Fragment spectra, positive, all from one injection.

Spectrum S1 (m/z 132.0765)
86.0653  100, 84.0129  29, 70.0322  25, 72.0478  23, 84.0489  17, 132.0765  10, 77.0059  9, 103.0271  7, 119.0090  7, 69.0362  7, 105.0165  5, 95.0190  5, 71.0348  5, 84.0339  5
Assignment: Ion formula C4H10N3O2+; adduct and structure open. A better scan would help confirm this. Some main peaks are unassigned, so the spectrum may be mixed. Observed at 0.3 min.

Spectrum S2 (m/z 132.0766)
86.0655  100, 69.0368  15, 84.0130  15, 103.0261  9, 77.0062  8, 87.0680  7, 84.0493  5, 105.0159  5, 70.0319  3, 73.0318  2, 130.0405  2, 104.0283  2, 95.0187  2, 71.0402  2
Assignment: Ion C4H10N3O2+, likely [M+H]+ of C4H9N3O2; structure open. Some main peaks are unassigned, so the spectrum may be mixed. Observed at 0.4 min.

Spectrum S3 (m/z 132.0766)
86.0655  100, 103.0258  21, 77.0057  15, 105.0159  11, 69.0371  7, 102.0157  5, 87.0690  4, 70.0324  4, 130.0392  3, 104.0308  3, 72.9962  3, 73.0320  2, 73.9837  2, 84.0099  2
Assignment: Ion C4H10N3O2+, likely [M+H]+ of C4H9N3O2; structure open. Some main peaks are unassigned, so the spectrum may be mixed. Observed at 0.4 min.

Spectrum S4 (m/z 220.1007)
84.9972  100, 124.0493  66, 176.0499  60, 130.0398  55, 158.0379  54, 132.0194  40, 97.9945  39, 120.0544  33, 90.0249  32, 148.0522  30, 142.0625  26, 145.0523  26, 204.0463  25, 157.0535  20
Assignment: No formula scored well. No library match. Observed at 0.5 min.

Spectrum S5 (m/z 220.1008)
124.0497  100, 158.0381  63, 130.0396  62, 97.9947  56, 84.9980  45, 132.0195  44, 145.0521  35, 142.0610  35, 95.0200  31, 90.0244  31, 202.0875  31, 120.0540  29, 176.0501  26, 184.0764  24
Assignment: No formula scored well. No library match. Observed at 0.5 min.

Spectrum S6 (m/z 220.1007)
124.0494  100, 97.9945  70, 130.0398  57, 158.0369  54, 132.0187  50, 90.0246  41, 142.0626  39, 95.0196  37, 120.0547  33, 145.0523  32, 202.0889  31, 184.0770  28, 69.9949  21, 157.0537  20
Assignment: Losses from the precursor: H2O to 202.0889. No formula scored well. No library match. Observed at 0.5 min.

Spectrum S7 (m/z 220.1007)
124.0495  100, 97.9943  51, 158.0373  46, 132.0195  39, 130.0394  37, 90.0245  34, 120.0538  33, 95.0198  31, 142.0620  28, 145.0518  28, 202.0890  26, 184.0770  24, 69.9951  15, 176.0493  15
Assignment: Losses from the precursor: H2O to 202.0890. No formula scored well. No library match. Observed at 0.5 min.

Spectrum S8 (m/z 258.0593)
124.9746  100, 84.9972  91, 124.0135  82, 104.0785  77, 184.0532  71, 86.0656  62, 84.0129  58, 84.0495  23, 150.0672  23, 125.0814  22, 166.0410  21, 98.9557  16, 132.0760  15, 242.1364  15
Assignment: No formula scored well. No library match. Observed at 0.6 min.

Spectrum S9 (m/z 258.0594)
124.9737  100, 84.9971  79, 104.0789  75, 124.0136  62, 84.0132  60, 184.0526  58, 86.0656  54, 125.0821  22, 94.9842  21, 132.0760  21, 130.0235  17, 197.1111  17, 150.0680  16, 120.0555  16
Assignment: Fragments with one fitting formula: 120.0555 C6H6N3+. No formula scored well. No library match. Observed at 0.6 min.

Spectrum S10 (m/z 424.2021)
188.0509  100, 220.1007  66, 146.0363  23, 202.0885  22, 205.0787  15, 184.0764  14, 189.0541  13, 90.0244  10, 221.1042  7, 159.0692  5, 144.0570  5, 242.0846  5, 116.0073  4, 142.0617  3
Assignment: No formula scored well. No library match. Observed at 0.6 min.

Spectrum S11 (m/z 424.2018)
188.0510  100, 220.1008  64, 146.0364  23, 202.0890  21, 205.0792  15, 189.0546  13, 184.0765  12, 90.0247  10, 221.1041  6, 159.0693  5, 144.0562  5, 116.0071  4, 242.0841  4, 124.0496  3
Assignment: No formula scored well. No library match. Observed at 0.7 min.

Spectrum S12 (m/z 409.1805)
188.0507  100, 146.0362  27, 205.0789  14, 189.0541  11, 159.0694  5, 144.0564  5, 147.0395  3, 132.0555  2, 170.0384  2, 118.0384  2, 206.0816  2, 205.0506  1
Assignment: No formula scored well. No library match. Observed at 0.8 min.

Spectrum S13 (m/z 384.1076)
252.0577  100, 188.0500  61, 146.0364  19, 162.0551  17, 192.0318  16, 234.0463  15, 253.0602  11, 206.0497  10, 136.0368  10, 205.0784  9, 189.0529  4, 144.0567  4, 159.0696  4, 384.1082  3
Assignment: Ranked ion formulas (unconfirmed): C18H18ClF3N3O+ (score 0.15, explains 95%). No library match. Observed at 0.8 min.

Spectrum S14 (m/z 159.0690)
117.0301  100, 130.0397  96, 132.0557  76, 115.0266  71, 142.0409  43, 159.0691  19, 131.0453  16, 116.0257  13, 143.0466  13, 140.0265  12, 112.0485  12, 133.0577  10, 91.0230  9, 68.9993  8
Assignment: Losses from the precursor: NH3 to 142.0409. No formula scored well. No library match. Observed at 0.8 min.

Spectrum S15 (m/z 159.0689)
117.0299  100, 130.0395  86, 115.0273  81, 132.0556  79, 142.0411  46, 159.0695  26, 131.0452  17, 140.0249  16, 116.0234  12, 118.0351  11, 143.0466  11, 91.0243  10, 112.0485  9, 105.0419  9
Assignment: Losses from the precursor: NH3 to 142.0411. No formula scored well. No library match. Observed at 0.8 min.

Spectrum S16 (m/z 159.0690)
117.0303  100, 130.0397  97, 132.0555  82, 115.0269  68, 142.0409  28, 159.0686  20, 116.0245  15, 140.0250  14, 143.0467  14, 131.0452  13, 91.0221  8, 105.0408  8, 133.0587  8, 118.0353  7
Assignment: No formula scored well. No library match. Observed at 0.9 min.

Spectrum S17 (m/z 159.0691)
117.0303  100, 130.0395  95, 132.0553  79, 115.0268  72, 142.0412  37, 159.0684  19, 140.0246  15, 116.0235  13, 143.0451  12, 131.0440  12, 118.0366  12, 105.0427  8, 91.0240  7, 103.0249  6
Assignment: Losses from the precursor: NH3 to 142.0412. No formula scored well. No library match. Observed at 0.9 min.

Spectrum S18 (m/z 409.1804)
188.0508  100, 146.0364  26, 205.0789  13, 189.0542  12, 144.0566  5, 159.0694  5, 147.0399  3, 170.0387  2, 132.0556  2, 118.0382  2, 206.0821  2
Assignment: No formula scored well. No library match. Observed at 0.9 min.

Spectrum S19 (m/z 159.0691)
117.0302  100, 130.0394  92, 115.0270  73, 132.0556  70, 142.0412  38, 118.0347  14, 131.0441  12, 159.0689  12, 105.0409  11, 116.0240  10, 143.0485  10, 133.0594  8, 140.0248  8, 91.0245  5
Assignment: Losses from the precursor: NH3 to 142.0412. No formula scored well. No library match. Observed at 1.0 min.

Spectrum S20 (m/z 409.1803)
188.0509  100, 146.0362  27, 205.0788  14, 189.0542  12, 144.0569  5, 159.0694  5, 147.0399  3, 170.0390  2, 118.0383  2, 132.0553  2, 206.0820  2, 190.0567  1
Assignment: No formula scored well. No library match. Observed at 1.0 min.

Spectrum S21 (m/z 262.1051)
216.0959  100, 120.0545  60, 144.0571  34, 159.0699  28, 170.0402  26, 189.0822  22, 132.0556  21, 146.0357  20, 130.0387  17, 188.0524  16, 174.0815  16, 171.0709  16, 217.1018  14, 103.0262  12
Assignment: Fragments with one fitting formula: 132.0556 C7H6N3+. No formula scored well. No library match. Observed at 1.2 min.

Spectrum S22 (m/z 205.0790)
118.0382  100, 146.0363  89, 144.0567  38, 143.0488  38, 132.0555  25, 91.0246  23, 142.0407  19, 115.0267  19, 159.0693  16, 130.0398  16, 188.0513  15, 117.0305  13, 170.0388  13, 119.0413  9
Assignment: Losses from the precursor: NH3 to 188.0513. No formula scored well. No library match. Observed at 1.2 min.

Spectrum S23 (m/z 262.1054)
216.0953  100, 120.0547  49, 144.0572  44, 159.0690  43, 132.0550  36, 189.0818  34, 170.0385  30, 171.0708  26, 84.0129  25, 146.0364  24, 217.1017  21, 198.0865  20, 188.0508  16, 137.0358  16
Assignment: Fragments with one fitting formula: 132.0550 C7H6N3+. No formula scored well. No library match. Observed at 1.2 min.

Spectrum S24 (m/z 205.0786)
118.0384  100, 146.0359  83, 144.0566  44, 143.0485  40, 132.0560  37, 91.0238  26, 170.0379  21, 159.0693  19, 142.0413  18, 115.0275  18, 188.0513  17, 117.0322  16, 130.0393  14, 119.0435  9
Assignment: Losses from the precursor: NH3 to 188.0513. No formula scored well. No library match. Observed at 1.2 min.

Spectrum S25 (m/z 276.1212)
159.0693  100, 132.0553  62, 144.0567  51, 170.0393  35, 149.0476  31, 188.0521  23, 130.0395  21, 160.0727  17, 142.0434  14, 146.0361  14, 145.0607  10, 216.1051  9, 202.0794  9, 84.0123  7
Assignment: Fragments with one fitting formula: 132.0553 C7H6N3+, 130.0395 C7H4N3+. No formula scored well. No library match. Observed at 1.2 min.

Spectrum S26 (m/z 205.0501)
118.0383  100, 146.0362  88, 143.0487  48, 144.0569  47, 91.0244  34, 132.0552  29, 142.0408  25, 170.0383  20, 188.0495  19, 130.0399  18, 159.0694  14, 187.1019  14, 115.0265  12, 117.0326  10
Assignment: Ion formula probably C11H9O4+. Some main peaks are unassigned, so the spectrum may be mixed. Observed at 1.3 min.

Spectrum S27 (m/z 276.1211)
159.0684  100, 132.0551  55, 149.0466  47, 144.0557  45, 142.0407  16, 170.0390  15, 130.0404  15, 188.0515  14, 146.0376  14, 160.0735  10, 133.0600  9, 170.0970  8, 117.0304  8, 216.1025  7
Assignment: Fragments with one fitting formula: 132.0551 C7H6N3+. No formula scored well. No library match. Observed at 1.3 min.

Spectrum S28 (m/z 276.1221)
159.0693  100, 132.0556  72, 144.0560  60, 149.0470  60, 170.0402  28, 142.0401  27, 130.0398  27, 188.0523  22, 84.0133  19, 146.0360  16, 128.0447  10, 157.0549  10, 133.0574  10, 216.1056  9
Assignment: Fragments with one fitting formula: 132.0556 C7H6N3+, 130.0398 C7H4N3+. No formula scored well. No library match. Observed at 1.3 min.

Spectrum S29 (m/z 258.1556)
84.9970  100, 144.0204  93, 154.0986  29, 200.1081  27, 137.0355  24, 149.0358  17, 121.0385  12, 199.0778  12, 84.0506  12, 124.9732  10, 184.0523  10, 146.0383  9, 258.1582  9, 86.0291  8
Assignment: No formula scored well. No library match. Observed at 1.4 min.

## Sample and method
Source: Agaricus subrutilescens
MS platform: impact HD
Sample: material: mushroom fruiting body tissue; extract: methanol; setting: wild collected, mushroom festival, rural
Study: Mount Pisgah Mushrooms 2019 Samples
